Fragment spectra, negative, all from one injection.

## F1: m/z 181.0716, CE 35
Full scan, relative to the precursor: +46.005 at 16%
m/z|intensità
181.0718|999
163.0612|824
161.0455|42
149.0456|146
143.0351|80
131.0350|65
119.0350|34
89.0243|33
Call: [M-H]- of C6H14O6; probably Mannitol, OCC(O)C(O)C(O)C(O)CO or a near isomer. Class: Organooxygen compounds. tR 73.5 min.
Chance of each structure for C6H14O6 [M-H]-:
Mannitol, OCC(O)C(O)C(O)C(O)CO 89%
none of these 11%
Annotated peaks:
119.0350 = C4H7O4- (loss of C2H6O2)
131.0350 = C5H7O4- (loss of CH6O2)
149.0456 = C5H9O5- (loss of CH4O)
163.0612 = C6H11O5- (loss of H2O)
181.0718 = C6H13O6- precursor

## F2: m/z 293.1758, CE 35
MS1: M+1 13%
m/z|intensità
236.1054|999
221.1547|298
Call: Best ion formula, uncertain: C17H25O4-. tR 73.6 min.
Annotated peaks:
221.1547 = C14H21O2- (loss of C3H4O2)
236.1054 = C13H16O4-•

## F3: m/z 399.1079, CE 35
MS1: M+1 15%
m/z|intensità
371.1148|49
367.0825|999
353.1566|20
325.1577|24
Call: Best ion formula, uncertain: C21H19O8-. tR 73.7 min.
Annotated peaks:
367.0825 = C20H15O7- (loss of CH4O)
371.1148 = C20H19O7- (loss of CO)

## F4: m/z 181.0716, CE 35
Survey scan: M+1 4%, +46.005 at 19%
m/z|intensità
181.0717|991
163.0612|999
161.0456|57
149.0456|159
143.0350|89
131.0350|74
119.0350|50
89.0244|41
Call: [M-H]- of C6H14O6; probably Mannitol, OCC(O)C(O)C(O)C(O)CO or a near isomer. Class: Organooxygen compounds. tR 74.4 min.
Chance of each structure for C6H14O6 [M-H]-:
Mannitol, OCC(O)C(O)C(O)C(O)CO 89%
none of these 11%
Annotated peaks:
89.0244 = C3H5O3- (loss of C3H8O3)
119.0350 = C4H7O4- (loss of C2H6O2)
131.0350 = C5H7O4- (loss of CH6O2)
149.0456 = C5H9O5- (loss of CH4O)
163.0612 = C6H11O5- (loss of H2O)
181.0717 = C6H13O6- precursor

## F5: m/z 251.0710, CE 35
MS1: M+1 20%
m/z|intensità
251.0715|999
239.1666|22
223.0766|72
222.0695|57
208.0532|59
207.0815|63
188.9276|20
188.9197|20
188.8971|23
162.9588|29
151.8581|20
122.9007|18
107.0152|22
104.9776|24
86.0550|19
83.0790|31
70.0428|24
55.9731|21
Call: Likely formula C16H12O3 ([M-H]-, ion C16H11O3-). tR 74.8 min.

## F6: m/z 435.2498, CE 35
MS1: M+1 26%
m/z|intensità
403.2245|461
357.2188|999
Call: Best ion formula, uncertain: C23H35N2O6-. tR 75.6 min.
Annotated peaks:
357.2188 = C21H29N2O3- (loss of C2H6O3)
403.2245 = C22H31N2O5- (loss of CH4O)

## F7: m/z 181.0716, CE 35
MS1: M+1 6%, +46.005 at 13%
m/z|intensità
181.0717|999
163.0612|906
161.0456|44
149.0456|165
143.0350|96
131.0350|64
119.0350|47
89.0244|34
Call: [M-H]- of C6H14O6; probably Mannitol, OCC(O)C(O)C(O)C(O)CO or a near isomer. tR 76.8 min.
Chance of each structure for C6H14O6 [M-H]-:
Mannitol, OCC(O)C(O)C(O)C(O)CO 89%
none of these 11%
Annotated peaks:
119.0350 = C4H7O4- (loss of C2H6O2)
131.0350 = C5H7O4- (loss of CH6O2)
149.0456 = C5H9O5- (loss of CH4O)
163.0612 = C6H11O5- (loss of H2O)
181.0717 = C6H13O6- precursor

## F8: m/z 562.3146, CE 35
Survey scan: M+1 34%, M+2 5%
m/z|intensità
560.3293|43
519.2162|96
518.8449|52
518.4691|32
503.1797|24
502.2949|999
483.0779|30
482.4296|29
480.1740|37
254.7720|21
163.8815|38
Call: Best ion formula, uncertain: C27H49NO9P-. tR 76.9 min.
Annotated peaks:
502.2949 = C25H45NO7P- (loss of C2H4O2)

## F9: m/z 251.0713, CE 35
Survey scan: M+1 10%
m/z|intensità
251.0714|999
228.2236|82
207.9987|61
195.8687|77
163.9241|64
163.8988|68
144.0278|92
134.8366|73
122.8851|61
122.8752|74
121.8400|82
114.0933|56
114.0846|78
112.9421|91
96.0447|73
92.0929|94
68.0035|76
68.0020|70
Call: Best ion formula, uncertain: C16H11O3-. This scan alone may not settle the call. tR 77.0 min.

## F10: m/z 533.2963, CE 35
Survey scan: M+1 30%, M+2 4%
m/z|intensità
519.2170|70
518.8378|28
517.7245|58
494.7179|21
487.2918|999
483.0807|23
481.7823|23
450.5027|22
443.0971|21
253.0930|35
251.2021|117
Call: Formula candidates: C26H45O11- 0.84. Under C26H45O11-: main product ions: 487.2918 C25H43O9-, 251.2021 C16H27O2-. Losses from the precursor: CH2O2 to 487.2918. tR 77.4 min.

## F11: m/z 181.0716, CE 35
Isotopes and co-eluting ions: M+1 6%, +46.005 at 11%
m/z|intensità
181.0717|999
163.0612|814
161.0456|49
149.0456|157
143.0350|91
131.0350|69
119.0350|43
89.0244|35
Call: [M-H]- of C6H14O6; probably Mannitol, OCC(O)C(O)C(O)C(O)CO or a near isomer. Class: Organooxygen compounds. tR 77.7 min.
Chance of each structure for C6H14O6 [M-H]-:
Mannitol, OCC(O)C(O)C(O)C(O)CO 89%
none of these 11%
Annotated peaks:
89.0244 = C3H5O3- (loss of C3H8O3)
119.0350 = C4H7O4- (loss of C2H6O2)
131.0350 = C5H7O4- (loss of CH6O2)
149.0456 = C5H9O5- (loss of CH4O)
163.0612 = C6H11O5- (loss of H2O)
181.0717 = C6H13O6- precursor

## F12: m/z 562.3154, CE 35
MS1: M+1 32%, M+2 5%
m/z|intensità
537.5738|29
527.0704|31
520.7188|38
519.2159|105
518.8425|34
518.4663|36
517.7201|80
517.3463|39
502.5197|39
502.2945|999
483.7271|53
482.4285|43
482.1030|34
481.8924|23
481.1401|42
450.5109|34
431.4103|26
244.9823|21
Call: Best ion formula, uncertain: C27H49NO9P-. tR 77.8 min.
Annotated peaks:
502.2945 = C25H45NO7P- (loss of C2H4O2)

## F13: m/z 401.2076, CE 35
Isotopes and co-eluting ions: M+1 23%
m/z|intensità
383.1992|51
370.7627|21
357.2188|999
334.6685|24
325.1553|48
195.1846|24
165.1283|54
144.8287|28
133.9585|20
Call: Likely formula C22H30N2O5 ([M-H]-, ion C22H29N2O5-). tR 77.9 min.
Annotated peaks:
165.1283 = C11H17O-
325.1553 = C19H21N2O3- (loss of C3H8O2)
357.2188 = C21H29N2O3- (loss of CO2)
383.1992 = C22H27N2O4- (loss of H2O)

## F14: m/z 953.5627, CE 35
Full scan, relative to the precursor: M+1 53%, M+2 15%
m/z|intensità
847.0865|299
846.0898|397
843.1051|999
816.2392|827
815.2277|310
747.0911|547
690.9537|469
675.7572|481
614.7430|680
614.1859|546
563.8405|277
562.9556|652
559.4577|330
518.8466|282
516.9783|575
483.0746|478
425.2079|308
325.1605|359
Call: Best ion formula, uncertain: C46H87N2O14P2-. This ion alone may not settle the call. Much of the strong signal is not assigned to this ion. tR 78.6 min.

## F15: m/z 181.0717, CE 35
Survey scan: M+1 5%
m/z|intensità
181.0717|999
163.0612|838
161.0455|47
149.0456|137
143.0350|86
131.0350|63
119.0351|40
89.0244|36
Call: [M-H]- of C6H14O6; probably Mannitol, OCC(O)C(O)C(O)C(O)CO or a near isomer. Class: Organooxygen compounds. tR 79.2 min.
Chance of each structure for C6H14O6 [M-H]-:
Mannitol, OCC(O)C(O)C(O)C(O)CO 89%
none of these 11%
Annotated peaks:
89.0244 = C3H5O3- (loss of C3H8O3)
119.0351 = C4H7O4- (loss of C2H6O2)
131.0350 = C5H7O4- (loss of CH6O2)
149.0456 = C5H9O5- (loss of CH4O)
163.0612 = C6H11O5- (loss of H2O)
181.0717 = C6H13O6- precursor

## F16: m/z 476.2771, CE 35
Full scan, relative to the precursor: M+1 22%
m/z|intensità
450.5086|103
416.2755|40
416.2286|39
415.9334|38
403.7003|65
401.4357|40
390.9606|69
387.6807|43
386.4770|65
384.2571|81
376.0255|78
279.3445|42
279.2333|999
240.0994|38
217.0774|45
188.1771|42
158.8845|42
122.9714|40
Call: A weak lead: LPE 18:2, C23H44NO7P, [M-H]-. tR 79.2 min.
Annotated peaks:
279.2333 = C18H31O2-

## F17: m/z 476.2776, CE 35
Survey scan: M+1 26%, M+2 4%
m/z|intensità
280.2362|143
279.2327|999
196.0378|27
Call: Likely formula C23H44NO7P ([M-H]-, ion C23H43NO7P-). Class: Glycerophospholipids. tR 79.8 min.
Annotated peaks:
279.2327 = C18H31O2-

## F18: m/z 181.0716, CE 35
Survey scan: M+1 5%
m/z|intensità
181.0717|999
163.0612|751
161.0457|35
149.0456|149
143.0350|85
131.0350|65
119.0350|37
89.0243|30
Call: [M-H]- of C6H14O6; probably Mannitol, OCC(O)C(O)C(O)C(O)CO or a near isomer. Class: Organooxygen compounds. tR 80.1 min.
Chance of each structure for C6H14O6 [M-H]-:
Mannitol, OCC(O)C(O)C(O)C(O)CO 89%
none of these 11%
Annotated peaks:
89.0243 = C3H5O3- (loss of C3H8O3)
119.0350 = C4H7O4- (loss of C2H6O2)
131.0350 = C5H7O4- (loss of CH6O2)
149.0456 = C5H9O5- (loss of CH4O)
163.0612 = C6H11O5- (loss of H2O)
181.0717 = C6H13O6- precursor

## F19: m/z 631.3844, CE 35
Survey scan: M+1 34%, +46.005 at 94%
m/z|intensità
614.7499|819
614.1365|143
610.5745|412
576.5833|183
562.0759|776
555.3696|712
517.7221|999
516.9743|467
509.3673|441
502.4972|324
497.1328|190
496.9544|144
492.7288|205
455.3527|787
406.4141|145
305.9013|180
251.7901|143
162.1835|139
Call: Best ion formula, uncertain: C36H55O9-. Much of the strong signal is not assigned to this ion. tR 80.5 min.

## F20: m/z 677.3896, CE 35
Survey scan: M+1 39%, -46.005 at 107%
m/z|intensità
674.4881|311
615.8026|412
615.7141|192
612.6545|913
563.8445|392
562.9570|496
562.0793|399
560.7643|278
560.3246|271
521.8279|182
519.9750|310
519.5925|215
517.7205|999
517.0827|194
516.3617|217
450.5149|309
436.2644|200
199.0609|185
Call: Best ion formula, uncertain: C37H57O11-. Much of the strong signal is not assigned to this ion. tR 80.6 min.

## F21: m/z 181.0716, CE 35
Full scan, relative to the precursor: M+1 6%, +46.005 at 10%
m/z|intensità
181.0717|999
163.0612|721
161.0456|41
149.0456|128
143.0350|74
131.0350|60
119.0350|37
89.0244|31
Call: [M-H]- of C6H14O6; probably Mannitol, OCC(O)C(O)C(O)C(O)CO or a near isomer. Class: Organooxygen compounds. tR 81.0 min.
Chance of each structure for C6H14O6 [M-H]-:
Mannitol, OCC(O)C(O)C(O)C(O)CO 89%
none of these 11%
Annotated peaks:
89.0244 = C3H5O3- (loss of C3H8O3)
119.0350 = C4H7O4- (loss of C2H6O2)
131.0350 = C5H7O4- (loss of CH6O2)
149.0456 = C5H9O5- (loss of CH4O)
163.0612 = C6H11O5- (loss of H2O)
181.0717 = C6H13O6- precursor

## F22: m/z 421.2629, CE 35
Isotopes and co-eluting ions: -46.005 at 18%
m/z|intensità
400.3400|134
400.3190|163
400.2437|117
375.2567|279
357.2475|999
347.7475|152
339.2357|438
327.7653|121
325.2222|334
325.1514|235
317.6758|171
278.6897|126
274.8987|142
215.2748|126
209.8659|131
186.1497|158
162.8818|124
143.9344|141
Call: Losses from the precursor: CH2O2 to 375.2567, CH2O2 + H2O to 357.2475. tR 81.1 min.

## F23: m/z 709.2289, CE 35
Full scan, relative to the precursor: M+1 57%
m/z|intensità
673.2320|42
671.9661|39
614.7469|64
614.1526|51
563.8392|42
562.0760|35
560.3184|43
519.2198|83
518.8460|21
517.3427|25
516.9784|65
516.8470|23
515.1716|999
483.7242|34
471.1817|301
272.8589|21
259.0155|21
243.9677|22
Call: Best ion formula, uncertain: C40H37O12-. tR 81.8 min.
Annotated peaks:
471.1817 = C29H27O6-
515.1716 = C30H27O8-
519.2198 = C34H31O5-

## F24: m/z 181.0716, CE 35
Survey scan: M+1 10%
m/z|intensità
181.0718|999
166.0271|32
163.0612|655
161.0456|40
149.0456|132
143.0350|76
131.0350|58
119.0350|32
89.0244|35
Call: [M-H]- of C6H14O6; probably Mannitol, OCC(O)C(O)C(O)C(O)CO or a near isomer. Class: Organooxygen compounds. tR 82.2 min.
Chance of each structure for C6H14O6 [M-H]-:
Mannitol, OCC(O)C(O)C(O)C(O)CO 89%
none of these 11%
Annotated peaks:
89.0244 = C3H5O3- (loss of C3H8O3)
119.0350 = C4H7O4- (loss of C2H6O2)
131.0350 = C5H7O4- (loss of CH6O2)
149.0456 = C5H9O5- (loss of CH4O)
163.0612 = C6H11O5- (loss of H2O)
181.0718 = C6H13O6- precursor

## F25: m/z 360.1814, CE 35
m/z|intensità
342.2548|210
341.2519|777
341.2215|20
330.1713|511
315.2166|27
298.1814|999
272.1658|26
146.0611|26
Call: Best ion formula, uncertain: C20H26NO5-. tR 82.3 min.
Annotated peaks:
298.1814 = C19H24NO2- (loss of CH2O3)
330.1713 = C19H24NO4- (loss of CH2O)

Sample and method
Listed for the study as a whole: Petroselinum crispum, blank sample
Acquired on: LTQ-FT (Thermo Fisher Scientific)
Sample metadata: treatment: cultivation shelf grown; cultivar: Paramount; tissue: root; organism: Petroselinum crispum
Title: LC-MS analysis of parsley
